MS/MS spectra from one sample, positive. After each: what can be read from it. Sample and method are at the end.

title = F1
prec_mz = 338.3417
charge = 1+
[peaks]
79.0544;8.5 "C6H7+"
81.0701;45.9 "C6H9+"
83.0857;70.3 "C6H11+"
85.1013;19.4 "C6H13+"
86.0602;11.8 "C4H8NO+"
93.0700;17.7 "C7H9+"
95.0856;47.3 "C7H11+"
97.0649;19.6 "C6H9O+"
97.1013;71.0 "C7H13+"
100.0757;23.0 "C5H10NO+"
107.0856;19.8 "C8H11+"
109.1013;33.8 "C8H13+"
111.0805;19.0 "C7H11O+"
111.1169;32.3 "C8H15+"
114.0914;22.9 "C6H12NO+"
121.1012;30.4 "C9H13+"
123.1169;18.0 "C9H15+"
125.0961;15.7 "C8H13O+"
125.1325;10.6 "C9H17+"
128.1071;15.2 "C7H14NO+"
135.1168;36.2 "C10H15+"
149.1326;25.8 "C11H17+"
163.1481;14.4 "C12H19+"
303.3040;34.1 "C22H39+ loss of H2O + NH3"
304.3072;10.8
321.3149;41.1 "C22H41O+ loss of NH3"
322.3184;11.1
338.3415;100.0 "precursor"
$$$$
Likely formula C22H43NO ([M+H]+, ion C22H44NO+). Likely class: Fatty Acyls. Estimated probability 0.98. Retention 6.2 min.

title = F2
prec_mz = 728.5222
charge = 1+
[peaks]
79.0545;10.9 "C6H7+"
81.0701;54.2 "C6H9+"
83.0857;11.9 "C6H11+"
91.0543;8.6 "C7H7+"
93.0700;15.5 "C7H9+"
95.0856;46.8 "C7H11+"
97.1012;7.6 "C7H13+"
105.0699;6.1 "C8H9+"
107.0856;11.3 "C8H11+"
109.1012;22.9 "C8H13+"
119.0856;6.7 "C9H11+"
121.1012;13.6 "C9H13+"
123.1168;13.2 "C9H15+"
133.1013;8.8 "C10H13+"
135.1169;8.6 "C10H15+"
137.1325;6.8 "C10H17+"
147.1167;5.5 "C11H15+"
149.1325;6.2 "C11H17+"
161.1326;5.3 "C12H17+"
169.0261;15.5 "C4H10O5P+"
175.1478;5.2 "C13H19+"
263.2368;10.3 "C18H31O+"
337.2744;5.5 "C21H37O3+"
447.3464;5.6 "C28H47O4+"
575.5035;11.0 "C37H67O4+"
599.5037;100.0 "C39H67O4+"
600.5071;50.3
601.5176;41.8 "C39H69O4+"
$$$$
Likely CCCCCC=CCC=CCCCCCCCC(=O)OCC(COP(=O)(O)OC)OC(=O)CCCCCCCC=CCC=CCCCCC or a close isomer (C40H71O8P, [M+NH4]+). Estimated probability 0.72. Retention 6.2 min.
Ranked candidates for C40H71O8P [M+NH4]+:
CCCCCC=CCC=CCCCCCCCC(=O)OCC(COP(=O)(O)OC)OC(=O)CCCCCCCC=CCC=CCCCCC: 0.72
CCC=CCC=CCC=CCCCCCCCCCC(=O)OC(COC(=O)CCCCCCCC=CCCCCCC)COP(=O)(O)OC: 0.03
none of these: 0.25

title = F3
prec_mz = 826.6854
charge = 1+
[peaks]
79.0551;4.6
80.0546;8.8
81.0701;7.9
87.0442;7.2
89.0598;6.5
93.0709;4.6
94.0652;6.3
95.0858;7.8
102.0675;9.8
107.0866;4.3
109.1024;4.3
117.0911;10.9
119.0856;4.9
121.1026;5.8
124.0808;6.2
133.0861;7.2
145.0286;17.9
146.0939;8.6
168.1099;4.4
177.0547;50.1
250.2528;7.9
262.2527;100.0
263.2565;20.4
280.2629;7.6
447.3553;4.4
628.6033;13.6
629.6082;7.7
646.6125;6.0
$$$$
Low-mass fragments fit 133.0861 C6H13O3+, 117.0911 C6H13O2+, 95.0858 C7H11+, 94.0652 C6H8N+, 89.0598 C4H9O2+, 87.0442 C4H7O2+, 81.0701 C6H9+. No formula scored well. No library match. Retention 6.2 min.

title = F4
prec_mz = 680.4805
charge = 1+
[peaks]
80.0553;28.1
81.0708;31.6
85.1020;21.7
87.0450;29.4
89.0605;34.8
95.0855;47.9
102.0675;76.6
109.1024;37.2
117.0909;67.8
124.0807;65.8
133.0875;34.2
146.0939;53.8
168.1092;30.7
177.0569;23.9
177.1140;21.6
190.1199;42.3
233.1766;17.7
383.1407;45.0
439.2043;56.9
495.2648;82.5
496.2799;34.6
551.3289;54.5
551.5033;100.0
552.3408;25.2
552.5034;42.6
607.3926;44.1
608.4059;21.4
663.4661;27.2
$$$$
Ion formula C42H67NO4P+; adduct and structure open. Another ion of the same compound would help confirm this. Retention 6.3 min.

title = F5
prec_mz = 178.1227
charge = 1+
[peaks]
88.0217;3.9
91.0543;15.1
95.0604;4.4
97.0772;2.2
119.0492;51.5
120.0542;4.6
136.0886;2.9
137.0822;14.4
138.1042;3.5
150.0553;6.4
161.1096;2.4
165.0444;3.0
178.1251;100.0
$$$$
Neutral losses: C3H9N to 119.0492. Low-mass fragments fit 137.0822 C6H9N4+, 91.0543 C7H7+. Commonly read as 91.0543 (benzyl or tropylium), though other structures fit. Formula candidates: C11H16NO+ (score 0.31, explains 42%). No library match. Retention 6.3 min.

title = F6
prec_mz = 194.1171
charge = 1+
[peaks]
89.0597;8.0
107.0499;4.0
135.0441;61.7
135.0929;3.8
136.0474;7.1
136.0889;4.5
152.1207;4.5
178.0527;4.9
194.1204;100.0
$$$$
Neutral losses: C3H9N to 135.0441. Low-mass fragments fit 89.0597 C4H9O2+. Formula candidates: C11H16NO2+ (score 0.48, explains 46%). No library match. Retention 6.3 min.

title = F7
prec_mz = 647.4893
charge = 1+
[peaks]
80.0552;2.7
81.0708;7.4 "C6H9+"
87.0449;2.2 "C4H7O2+"
89.0604;6.0
95.0862;5.2 "C7H11+"
102.0683;2.4
109.1025;5.7
117.0923;3.0
121.1023;1.9
124.0824;7.0
133.0866;3.2
145.0295;2.6
146.0949;4.5
157.1243;1.9
168.1083;2.9
175.1339;1.8 "C9H19O3+"
177.0549;14.0 "C10H9O3+"
178.0601;1.9
182.0307;1.7
190.1223;5.7
262.2570;1.7
277.2188;2.0
335.2184;14.8 "C18H32NaO4+"
336.2294;5.8 "C20H32O4+•"
337.2785;5.6
391.2460;11.5 "C21H36NaO5+"
491.3812;3.3
647.4854;100.0 "precursor"
$$$$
Ion formula probably C37H68NaO7+. A better scan would help confirm this. Estimated probability 0.71. Retention 6.3 min.

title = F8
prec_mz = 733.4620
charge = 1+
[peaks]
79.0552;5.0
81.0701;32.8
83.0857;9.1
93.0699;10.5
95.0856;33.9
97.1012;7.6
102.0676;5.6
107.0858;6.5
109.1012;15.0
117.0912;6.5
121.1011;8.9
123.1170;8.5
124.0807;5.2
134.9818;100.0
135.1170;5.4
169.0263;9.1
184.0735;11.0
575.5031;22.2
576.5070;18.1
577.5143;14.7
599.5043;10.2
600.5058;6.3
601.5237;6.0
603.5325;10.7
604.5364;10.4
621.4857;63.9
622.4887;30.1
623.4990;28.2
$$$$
Low-mass fragments fit 135.1170 C10H15+, 123.1170 C9H15+, 121.1011 C9H13+, 117.0912 C6H13O2+, 109.1012 C8H13+, 107.0858 C8H11+, 97.1012 C7H13+, 95.0856 C7H11+, 93.0699 C7H9+, 83.0857 C6H11+, 81.0701 C6H9+. No formula scored well. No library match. Retention 6.3 min.

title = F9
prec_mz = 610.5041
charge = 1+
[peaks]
81.0707;11.4 "C6H9+"
93.0707;5.0 "C7H9+"
95.0866;10.9 "C7H11+"
99.0447;5.8 "C5H7O2+"
99.0805;20.4 "C6H11O+"
103.0399;6.0 "C4H7O3+"
109.1021;6.3 "C8H13+"
121.1024;6.2
151.1118;25.3 "C10H15O+"
155.1080;7.0
159.1186;9.8
177.1298;11.6
195.1384;34.1 "C12H19O2+"
275.2026;10.0
281.2957;24.3
282.2785;72.2 "C18H36NO+"
283.2874;6.3
293.2106;100.0 "C18H29O3+"
294.2191;22.8 "C18H30O3+•"
299.3101;17.3
309.3268;17.9
310.3155;41.0
311.2252;6.0
311.3206;15.1
327.3425;11.4
423.3700;11.8
565.5679;26.7
566.5800;16.8
$$$$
Ion formula probably C36H68NO6+. Estimated probability 0.86. Retention 6.3 min.

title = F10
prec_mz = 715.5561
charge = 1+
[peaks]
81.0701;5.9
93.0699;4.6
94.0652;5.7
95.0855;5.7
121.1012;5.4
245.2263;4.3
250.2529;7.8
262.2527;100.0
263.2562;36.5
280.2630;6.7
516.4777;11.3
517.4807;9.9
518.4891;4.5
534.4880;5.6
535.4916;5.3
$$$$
A weak lead: HexCer 34:2;O3, C40H75NO9, [M+H]+. What was isolated is the M+1 isotope of that ion. Estimated probability 0.71. Retention 6.3 min.

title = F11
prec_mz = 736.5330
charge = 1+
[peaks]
80.0546;1.5
81.0701;1.7 "C6H9+"
87.0441;0.9 "C4H7O2+"
89.0598;1.4
93.0708;0.8 "C7H9+"
95.0855;1.4 "C7H11+"
102.0675;2.3
109.1013;1.1 "C8H13+"
117.0909;1.8 "C6H13O2+"
124.0807;1.8
133.0862;1.7
134.9818;8.5
146.0941;1.8 "C8H13NNa+"
168.1070;1.3
175.1351;0.9 "C12H17N+•"
177.1146;0.8
190.1201;1.3 "C10H17NNaO+"
236.1492;2.3 "C10H22NO5+"
320.2560;1.2 "C18H35NNaO2+"
474.3798;1.1 "C26H52NO6+"
482.3088;2.6 "C24H45NNaO7+"
483.3128;1.1
602.5330;0.8
623.5001;2.2
624.5051;2.7 "C33H70NO9+"
625.5156;2.7 "C39H70NaO4+"
626.5217;0.8
736.5329;100.0 "precursor"
$$$$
Ion formula probably C40H75NNaO9+. A better scan would help confirm this. Estimated probability 0.88. Retention 6.3 min.

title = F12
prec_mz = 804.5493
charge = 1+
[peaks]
80.0546;22.5
81.0701;19.0 "C6H9+"
86.0965;20.4 "C5H12N+"
87.0442;22.0 "C4H7O2+"
89.0607;20.6
95.0856;15.7 "C7H11+"
102.0678;28.1
103.0765;14.9
109.1024;9.5
115.0767;14.5
117.0911;35.2 "C6H13O2+"
124.0805;26.2
133.0864;19.7
146.0940;23.3 "C8H13NNa+"
146.9818;63.2 "C2H5NaO4P+"
168.1070;19.6
175.1327;17.3 "C9H19O3+"
177.1145;13.0
190.1202;20.7 "C10H17NNaO+"
233.1789;9.5
262.2571;12.1
447.3542;9.4
621.4937;18.4
622.4999;10.5
623.5137;12.0 "C36H73NaO4P+"
736.5345;100.0
737.5373;49.9
738.5565;10.9
$$$$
Ion formula probably C44H80NNaO8P+. A better scan would help confirm this. Estimated probability 0.79. Retention 6.3 min.

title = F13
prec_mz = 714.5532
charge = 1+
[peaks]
81.0701;4.9 "C6H9+"
94.0652;4.7 "C6H8N+"
95.0856;5.4 "C7H11+"
121.1012;5.2 "C9H13+"
250.2528;8.1 "C17H32N+"
262.2270;5.0
262.2527;100.0 "C18H32N+"
263.2563;21.2
272.2581;4.3 "C16H34NO2+"
280.2629;7.5 "C18H34NO+"
516.4774;11.7 "C34H62NO2+"
517.4806;5.3
534.4877;6.7 "C34H64NO3+"
$$$$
A weak lead: HexCer 34:2;O3, C40H75NO9, [M+H]+. Estimated probability 0.51. Retention 6.3 min.

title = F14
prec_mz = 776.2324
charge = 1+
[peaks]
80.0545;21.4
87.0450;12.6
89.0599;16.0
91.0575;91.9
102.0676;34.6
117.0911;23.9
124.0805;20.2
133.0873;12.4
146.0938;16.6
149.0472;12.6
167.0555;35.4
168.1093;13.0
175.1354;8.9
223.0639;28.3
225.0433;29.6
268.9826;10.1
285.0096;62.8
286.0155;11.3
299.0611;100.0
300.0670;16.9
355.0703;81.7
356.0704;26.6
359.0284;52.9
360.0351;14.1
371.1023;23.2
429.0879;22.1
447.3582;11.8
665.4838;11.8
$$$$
Likely siloxane background ion. Estimated probability 0.95. Retention 6.4 min.

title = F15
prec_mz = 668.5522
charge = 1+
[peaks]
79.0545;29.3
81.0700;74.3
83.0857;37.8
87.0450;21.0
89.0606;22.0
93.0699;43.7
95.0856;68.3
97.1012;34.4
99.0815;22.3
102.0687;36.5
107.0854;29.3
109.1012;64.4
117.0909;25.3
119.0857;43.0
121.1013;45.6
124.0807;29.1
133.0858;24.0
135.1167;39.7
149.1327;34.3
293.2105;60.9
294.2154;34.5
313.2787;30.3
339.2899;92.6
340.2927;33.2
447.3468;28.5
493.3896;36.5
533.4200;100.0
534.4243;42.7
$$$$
Low-mass fragments fit 149.1327 C11H17+, 135.1167 C10H15+, 133.0858 C6H13O3+, 121.1013 C9H13+, 119.0857 C9H11+, 117.0909 C6H13O2+, 109.1012 C8H13+, 107.0854 C8H11+, 97.1012 C7H13+, 95.0856 C7H11+, 93.0699 C7H9+, 83.0857 C6H11+, 81.0700 C6H9+, 79.0545 C6H7+. Commonly read as 133.0858 (polyethylene glycol unit), though other structures fit. No formula scored well. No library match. Retention 6.4 min.

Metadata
Organism or sample type: Zea mays
Acquired on: Q-Exactive
Preparation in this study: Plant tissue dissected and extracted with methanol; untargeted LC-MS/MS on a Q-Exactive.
Extract: methanol
Material: corn plant tissue
Treatment: untreated control
Project: Corn-Bacillus Interaction V
Keywords: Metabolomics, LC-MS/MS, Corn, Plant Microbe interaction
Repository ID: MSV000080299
